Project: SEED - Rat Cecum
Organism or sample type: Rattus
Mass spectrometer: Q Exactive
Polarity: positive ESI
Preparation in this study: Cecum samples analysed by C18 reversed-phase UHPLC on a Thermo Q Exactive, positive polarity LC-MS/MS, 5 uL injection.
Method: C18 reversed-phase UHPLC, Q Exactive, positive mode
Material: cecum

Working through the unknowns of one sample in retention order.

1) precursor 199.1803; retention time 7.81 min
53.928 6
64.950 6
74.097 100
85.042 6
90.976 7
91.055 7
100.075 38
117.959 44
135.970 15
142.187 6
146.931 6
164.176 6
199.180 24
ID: Likely formula C11H22N2O ([M+H]+, ion C11H23N2O+). Class: Organic carbonic acids and derivatives.
Annotated peaks: 74.097 C4H12N+ | 91.055 C7H7+ | 100.075 C5H10NO+ | 199.180 C11H23N2O+ (precursor)
Chance of each structure for C11H22N2O [M+H]+: 3-cyclohexyl-1,1-diethylurea, CCN(CC)C(=O)NC1CCCCC1 (0.49) | not listed (0.51)

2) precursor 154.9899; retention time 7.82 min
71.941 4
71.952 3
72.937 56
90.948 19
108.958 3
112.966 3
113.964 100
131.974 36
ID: Reads as inorganic or metal-containing ion.

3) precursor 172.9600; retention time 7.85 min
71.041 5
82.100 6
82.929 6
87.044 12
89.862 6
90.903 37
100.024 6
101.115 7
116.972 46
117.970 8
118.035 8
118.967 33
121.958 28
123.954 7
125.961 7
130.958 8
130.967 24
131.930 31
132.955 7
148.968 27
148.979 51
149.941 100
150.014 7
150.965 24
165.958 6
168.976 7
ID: Reads as inorganic or metal-containing ion.

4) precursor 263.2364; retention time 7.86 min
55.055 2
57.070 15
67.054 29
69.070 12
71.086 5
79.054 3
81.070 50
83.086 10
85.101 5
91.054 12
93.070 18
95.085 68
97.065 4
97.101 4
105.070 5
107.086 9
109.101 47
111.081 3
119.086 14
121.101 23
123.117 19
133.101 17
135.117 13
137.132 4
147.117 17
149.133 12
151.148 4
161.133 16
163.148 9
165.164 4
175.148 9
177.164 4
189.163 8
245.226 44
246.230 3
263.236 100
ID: Ion formula C18H31O+; adduct and structure open. Class: Fatty Acyls.
Annotated peaks: 57.070 C4H9+ | 67.054 C5H7+ | 69.070 C5H9+ | 71.086 C5H11+ | 79.054 C6H7+ | 81.070 C6H9+ | 83.086 C6H11+ | 85.101 C6H13+ | 91.054 C7H7+ | 93.070 C7H9+ | 95.085 C7H11+ | 97.065 C6H9O+ | 97.101 C7H13+ | 105.070 C8H9+ | 107.086 C8H11+ | 109.101 C8H13+ | 111.081 C7H11O+ | 119.086 C9H11+ | 121.101 C9H13+ | 123.117 C9H15+ | 133.101 C10H13+ | 135.117 C10H15+ | 137.132 C10H17+ | 147.117 C11H15+ | 149.133 C11H17+ | 151.148 C11H19+ | 161.133 C12H17+ | 163.148 C12H19+ | 165.164 C12H21+ | 175.148 C13H19+ | 177.164 C13H21+ | 189.163 C14H21+ | 245.226 C18H29+ | 263.236 C18H31O+ (precursor)

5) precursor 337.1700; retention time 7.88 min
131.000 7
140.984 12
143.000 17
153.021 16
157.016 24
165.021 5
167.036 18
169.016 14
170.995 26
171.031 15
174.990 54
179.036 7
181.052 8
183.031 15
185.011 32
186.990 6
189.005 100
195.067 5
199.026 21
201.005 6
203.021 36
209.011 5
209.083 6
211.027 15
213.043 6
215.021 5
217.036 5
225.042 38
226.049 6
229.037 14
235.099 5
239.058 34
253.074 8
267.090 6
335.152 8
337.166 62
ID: Probably not a sample metabolite as such: nickel adduct ion, NiC15H35O2S+.

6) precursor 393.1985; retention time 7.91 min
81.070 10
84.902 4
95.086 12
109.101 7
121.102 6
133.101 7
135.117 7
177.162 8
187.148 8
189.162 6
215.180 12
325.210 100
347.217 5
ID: By mass alone: 135.117 C10H15+, 133.101 C10H13+, 121.102 C9H13+, 109.101 C8H13+, 95.086 C7H11+, 81.070 C6H9+.

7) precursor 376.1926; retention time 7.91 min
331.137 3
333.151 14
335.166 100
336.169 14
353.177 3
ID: Tentative formulas, best first: C21H30NO3S+, score 0.32.

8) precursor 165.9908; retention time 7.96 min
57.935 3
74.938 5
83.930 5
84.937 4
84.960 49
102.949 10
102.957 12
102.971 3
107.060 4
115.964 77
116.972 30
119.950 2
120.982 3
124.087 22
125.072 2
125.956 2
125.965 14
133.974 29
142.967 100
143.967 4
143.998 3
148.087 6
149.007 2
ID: Reads as inorganic or metal-containing ion.
